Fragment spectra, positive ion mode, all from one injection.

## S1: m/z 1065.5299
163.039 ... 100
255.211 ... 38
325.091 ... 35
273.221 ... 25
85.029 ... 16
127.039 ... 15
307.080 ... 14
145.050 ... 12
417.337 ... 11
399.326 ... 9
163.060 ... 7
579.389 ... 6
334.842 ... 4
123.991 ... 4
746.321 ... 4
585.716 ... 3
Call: Fragments with one fitting formula: 127.039 C6H7O3+, 85.029 C4H5O2+. Observed at 5.3 min.

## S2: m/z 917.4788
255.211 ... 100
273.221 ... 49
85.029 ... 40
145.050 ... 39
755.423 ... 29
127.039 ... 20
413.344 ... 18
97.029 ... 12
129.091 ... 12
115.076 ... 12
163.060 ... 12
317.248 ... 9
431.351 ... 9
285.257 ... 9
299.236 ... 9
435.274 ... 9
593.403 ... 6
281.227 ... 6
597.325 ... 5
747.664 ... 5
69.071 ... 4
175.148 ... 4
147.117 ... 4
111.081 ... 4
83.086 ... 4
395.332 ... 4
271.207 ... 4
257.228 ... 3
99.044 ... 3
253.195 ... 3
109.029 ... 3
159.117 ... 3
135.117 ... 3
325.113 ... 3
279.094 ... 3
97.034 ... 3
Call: Ion formula C45H73O19+; adduct and structure open. Likely class: Steroids and steroid derivatives. A better scan would help confirm this. Estimated probability 0.95. Observed at 5.3 min.
Peak formulas, by exact mass: 69.071: C5H9+; 85.029: C4H5O2+; 97.029: C5H5O2+; 111.081: C7H11O+; 115.076: C6H11O2+; 127.039: C6H7O3+; 129.091: C7H13O2+; 145.050: C6H9O4+; 147.117: C11H15+; 163.060: C6H11O5+; 175.148: C13H19+; 255.211: C19H27+; 273.221: C19H29O+; 281.227: C21H29+; 285.257: C21H33+; 299.236: C21H31O+; 317.248: C21H33O2+; 413.344: C28H45O2+; 431.351: C28H47O3+; 435.274: C25H39O6+; 593.403: C34H57O8+; 597.325: C31H49O11+; 755.423: C39H63O14+ loss of C6H10O5

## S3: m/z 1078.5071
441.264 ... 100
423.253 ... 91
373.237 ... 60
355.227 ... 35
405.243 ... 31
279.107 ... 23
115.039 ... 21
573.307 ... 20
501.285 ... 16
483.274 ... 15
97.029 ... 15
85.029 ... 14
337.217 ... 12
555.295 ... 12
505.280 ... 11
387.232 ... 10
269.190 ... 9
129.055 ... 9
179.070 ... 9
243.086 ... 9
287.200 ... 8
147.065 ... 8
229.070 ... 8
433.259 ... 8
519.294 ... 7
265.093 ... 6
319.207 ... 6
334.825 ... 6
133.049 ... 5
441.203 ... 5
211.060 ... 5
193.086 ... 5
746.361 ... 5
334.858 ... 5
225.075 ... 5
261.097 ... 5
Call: Ion formula probably C50H80NO24+. Estimated probability 0.61. Observed at 5.4 min.
Peak formulas, by exact mass: 85.029: C4H5O2+; 97.029: C5H5O2+; 115.039: C5H7O3+; 129.055: C6H9O3+; 133.049: C5H9O4+; 147.065: C6H11O4+; 179.070: C10H11O3+; 193.086: C11H13O3+; 211.060: C10H11O5+; 225.075: C11H13O5+; 229.070: C10H13O6+; 243.086: C11H15O6+; 261.097: C11H17O7+; 265.093: C10H17O8+; 269.190: C19H25O+; 279.107: C11H19O8+; 287.200: C19H27O2+; 319.207: C23H27O+; 337.217: C23H29O2+; 355.227: C23H31O3+; 373.237: C23H33O4+; 387.232: C27H31O2+; 405.243: C27H33O3+; 423.253: C27H35O4+; 433.259: C25H37O6+; 441.264: C27H37O5+; 483.274: C29H39O6+; 501.285: C29H41O7+; 505.280: C28H41O8+; 519.294: C29H43O8+; 746.361: C35H56NO16+

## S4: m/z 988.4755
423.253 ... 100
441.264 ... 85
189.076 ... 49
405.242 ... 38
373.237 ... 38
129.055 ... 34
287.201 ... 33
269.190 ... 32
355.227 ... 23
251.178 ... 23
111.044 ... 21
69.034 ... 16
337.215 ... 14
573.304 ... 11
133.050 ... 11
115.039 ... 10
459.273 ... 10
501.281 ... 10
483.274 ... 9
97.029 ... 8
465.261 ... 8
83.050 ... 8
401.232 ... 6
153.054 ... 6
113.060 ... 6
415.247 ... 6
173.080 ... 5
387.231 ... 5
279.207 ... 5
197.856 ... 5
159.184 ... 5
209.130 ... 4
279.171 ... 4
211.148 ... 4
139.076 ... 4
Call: Ion formula probably C47H74NO21+. Estimated probability 0.72. Observed at 5.6 min.
Peak formulas, by exact mass: 69.034: C4H5O+; 83.050: C5H7O+; 97.029: C5H5O2+; 111.044: C6H7O2+; 113.060: C6H9O2+; 115.039: C5H7O3+; 129.055: C6H9O3+; 133.050: C5H9O4+; 153.054: C8H9O3+; 189.076: C8H13O5+; 211.148: C16H19+; 251.178: C19H23+; 269.190: C19H25O+; 287.201: C19H27O2+; 337.215: C23H29O2+; 355.227: C23H31O3+; 373.237: C23H33O4+; 387.231: C27H31O2+; 401.232: C24H33O5+; 405.242: C27H33O3+; 415.247: C25H35O5+; 423.253: C27H35O4+; 441.264: C27H37O5+; 459.273: C27H39O6+; 483.274: C29H39O6+; 501.281: C36H37O2+; 573.304: C32H45O9+

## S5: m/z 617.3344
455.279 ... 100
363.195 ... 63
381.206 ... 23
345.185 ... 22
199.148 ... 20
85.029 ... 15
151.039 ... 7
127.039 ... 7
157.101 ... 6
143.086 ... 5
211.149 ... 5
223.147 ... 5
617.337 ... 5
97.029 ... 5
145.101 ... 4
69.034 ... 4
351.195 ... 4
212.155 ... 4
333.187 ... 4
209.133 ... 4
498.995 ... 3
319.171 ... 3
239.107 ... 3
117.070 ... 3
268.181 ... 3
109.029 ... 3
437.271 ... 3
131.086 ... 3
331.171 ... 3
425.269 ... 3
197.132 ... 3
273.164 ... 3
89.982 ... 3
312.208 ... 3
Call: Fragments with one fitting formula: 157.101 C12H13+, 143.086 C11H11+, 127.039 C6H7O3+, 85.029 C4H5O2+. Candidate ion formulas, none certain: C34H49O10+, score 0.18. Observed at 5.7 min.

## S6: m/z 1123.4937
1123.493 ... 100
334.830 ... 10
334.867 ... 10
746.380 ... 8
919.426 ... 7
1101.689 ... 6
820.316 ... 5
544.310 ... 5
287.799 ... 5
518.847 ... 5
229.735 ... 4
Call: Ion formula probably C50H84KO25+. Another ion of the same compound would help confirm this. Observed at 5.7 min.

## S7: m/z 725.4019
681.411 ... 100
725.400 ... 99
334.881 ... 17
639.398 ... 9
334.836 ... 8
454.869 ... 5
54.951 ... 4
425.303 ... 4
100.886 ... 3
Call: Ion formula probably C38H59O13+. What was isolated is the M+2 isotope of that ion. Observed at 5.8 min.

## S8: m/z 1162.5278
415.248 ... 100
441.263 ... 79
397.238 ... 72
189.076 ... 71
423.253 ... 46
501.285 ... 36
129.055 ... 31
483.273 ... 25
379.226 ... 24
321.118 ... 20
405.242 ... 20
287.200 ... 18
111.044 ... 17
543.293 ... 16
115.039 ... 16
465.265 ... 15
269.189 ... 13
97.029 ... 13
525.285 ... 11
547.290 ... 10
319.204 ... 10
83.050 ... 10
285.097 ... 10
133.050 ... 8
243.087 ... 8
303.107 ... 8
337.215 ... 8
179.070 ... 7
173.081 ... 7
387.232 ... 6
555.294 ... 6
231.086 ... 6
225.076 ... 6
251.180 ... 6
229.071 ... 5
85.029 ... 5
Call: Fragments with one fitting formula: 129.055 C6H9O3+, 115.039 C5H7O3+, 111.044 C6H7O2+, 97.029 C5H5O2+, 83.050 C5H7O+. Observed at 6.0 min.

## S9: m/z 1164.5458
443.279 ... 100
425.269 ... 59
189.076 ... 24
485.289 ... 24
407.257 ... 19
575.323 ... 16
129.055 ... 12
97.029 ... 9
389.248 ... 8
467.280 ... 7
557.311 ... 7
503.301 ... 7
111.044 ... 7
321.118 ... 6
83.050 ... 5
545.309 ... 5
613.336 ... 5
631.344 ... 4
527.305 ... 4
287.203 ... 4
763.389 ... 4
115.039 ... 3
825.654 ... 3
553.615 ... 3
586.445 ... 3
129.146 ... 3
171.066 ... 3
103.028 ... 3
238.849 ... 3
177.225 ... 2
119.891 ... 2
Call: Fragments with one fitting formula: 129.055 C6H9O3+, 97.029 C5H5O2+, 83.050 C5H7O+. Observed at 6.1 min.

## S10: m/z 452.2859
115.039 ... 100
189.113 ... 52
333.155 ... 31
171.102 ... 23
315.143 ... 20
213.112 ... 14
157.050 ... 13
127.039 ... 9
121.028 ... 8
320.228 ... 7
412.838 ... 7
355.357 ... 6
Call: Ion formula probably C21H42NO9+. Another ion of the same compound would help confirm this. Estimated probability 0.59. Observed at 6.5 min.
Peak formulas, by exact mass: 115.039: C5H7O3+; 121.028: C7H5O2+; 127.039: C6H7O3+; 157.050: C7H9O4+; 171.102: C9H15O3+; 189.113: C9H17O4+; 213.112: C11H17O4+

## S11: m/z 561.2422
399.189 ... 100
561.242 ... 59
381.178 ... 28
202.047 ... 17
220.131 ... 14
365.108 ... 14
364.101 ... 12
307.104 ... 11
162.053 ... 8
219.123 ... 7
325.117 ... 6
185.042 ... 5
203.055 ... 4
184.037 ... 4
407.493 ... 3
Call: Losses from the precursor: C6H10O5 to 399.189, C6H12O6 to 381.178. Observed at 6.6 min.

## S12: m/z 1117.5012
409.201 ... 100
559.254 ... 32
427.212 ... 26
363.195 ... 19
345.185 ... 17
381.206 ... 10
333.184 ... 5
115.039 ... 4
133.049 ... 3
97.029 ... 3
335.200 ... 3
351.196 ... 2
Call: Ion formula probably C60H77O20+. Estimated probability 0.80. Observed at 6.7 min.
Peak formulas, by exact mass: 115.039: C5H7O3+; 333.184: C23H25O2+; 345.185: C24H25O2+; 363.195: C24H27O3+; 381.206: C24H29O4+; 409.201: C25H29O5+; 427.212: C25H31O6+

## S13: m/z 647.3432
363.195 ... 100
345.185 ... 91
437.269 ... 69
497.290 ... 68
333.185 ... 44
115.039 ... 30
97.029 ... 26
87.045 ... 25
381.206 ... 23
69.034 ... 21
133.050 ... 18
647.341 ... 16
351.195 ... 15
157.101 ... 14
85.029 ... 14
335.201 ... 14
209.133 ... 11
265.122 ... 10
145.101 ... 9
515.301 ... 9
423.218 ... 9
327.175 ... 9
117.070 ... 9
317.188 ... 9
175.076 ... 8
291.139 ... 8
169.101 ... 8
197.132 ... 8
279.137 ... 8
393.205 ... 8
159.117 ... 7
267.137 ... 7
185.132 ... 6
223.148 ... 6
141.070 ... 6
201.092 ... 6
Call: Candidate ion formulas, none certain: C35H51O11+, score 0.66. The first would be C35H50O11 as [M+H]+. If C35H51O11+: fragment formulas: 515.301 C30H43O7+, 497.290 C30H41O6+, 437.269 C28H37O4+, 423.218 C26H31O5+, 393.205 C25H29O4+, 381.206 C24H29O4+, 363.195 C24H27O3+, 351.195 C23H27O3+, 345.185 C24H25O2+, 335.201 C23H27O2+, 333.185 C23H25O2+, 327.175 C24H23O+, 291.139 C20H19O2+, 267.137 C18H19O2+, 265.122 C18H17O2+, 223.148 C17H19+, 209.133 C16H17+, 201.092 C13H13O2+, 197.132 C15H17+, 185.132 C14H17+, 175.076 C11H11O2+, 169.101 C13H13+, 159.117 C12H15+, 157.101 C12H13+, 145.101 C11H13+, 141.070 C11H9+, 133.050 C5H9O4+, 117.070 C9H9+, 115.039 C5H7O3+, 97.029 C5H5O2+, 87.045 C4H7O2+, 85.029 C4H5O2+, 69.034 C4H5O+. Observed at 6.8 min.

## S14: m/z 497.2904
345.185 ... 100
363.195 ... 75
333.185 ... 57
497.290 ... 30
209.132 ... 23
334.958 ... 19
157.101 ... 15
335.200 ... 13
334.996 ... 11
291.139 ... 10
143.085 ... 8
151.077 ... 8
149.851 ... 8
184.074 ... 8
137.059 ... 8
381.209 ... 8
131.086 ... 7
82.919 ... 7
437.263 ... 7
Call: Fragments with one fitting formula: 157.101 C12H13+, 143.085 C11H11+, 131.086 C10H11+. Candidate ion formulas, none certain: C31H37N4O2+, score 0.08. Observed at 6.8 min.

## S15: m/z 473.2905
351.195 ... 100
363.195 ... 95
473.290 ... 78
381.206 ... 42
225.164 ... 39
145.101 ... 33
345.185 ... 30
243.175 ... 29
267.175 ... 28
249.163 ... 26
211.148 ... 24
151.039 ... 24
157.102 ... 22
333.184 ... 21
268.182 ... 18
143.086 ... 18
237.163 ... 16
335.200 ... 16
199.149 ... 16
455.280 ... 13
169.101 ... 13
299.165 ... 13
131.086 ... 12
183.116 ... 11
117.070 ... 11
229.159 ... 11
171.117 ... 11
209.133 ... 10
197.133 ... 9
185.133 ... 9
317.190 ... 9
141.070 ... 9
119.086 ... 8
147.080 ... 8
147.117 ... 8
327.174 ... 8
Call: Ion formula probably C28H41O6+. Estimated probability 0.65. Observed at 7.0 min.
Peak formulas, by exact mass: 117.070: C9H9+; 119.086: C9H11+; 131.086: C10H11+; 141.070: C11H9+; 143.086: C11H11+; 145.101: C11H13+; 147.080: C10H11O+; 147.117: C11H15+; 151.039: C8H7O3+; 157.102: C12H13+; 169.101: C13H13+; 171.117: C13H15+; 183.116: C14H15+; 185.133: C14H17+; 197.133: C15H17+; 199.149: C15H19+; 209.133: C16H17+; 211.148: C16H19+; 225.164: C17H21+; 229.159: C16H21O+; 237.163: C18H21+; 243.175: C17H23O+; 249.163: C19H21+; 267.175: C19H23O+; 268.182: C19H24O+•; 299.165: C19H23O3+ loss of C9H18O3; 455.280: C28H39O5+ loss of H2O; 473.290: precursor

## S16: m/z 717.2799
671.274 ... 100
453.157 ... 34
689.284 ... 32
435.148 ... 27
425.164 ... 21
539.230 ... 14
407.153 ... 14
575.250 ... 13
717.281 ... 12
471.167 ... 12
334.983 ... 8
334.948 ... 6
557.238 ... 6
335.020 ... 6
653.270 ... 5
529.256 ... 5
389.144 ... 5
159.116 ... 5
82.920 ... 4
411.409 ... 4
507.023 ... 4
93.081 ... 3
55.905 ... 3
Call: Losses from the precursor: CO to 689.284, CH2O2 to 671.274. Candidate ion formulas, none certain: C34H45N4O11S+, score 0.24. Observed at 7.0 min.

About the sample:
Organism or sample type: Gaultheria procumbens
MS platform: Orbitrap Fusion
Run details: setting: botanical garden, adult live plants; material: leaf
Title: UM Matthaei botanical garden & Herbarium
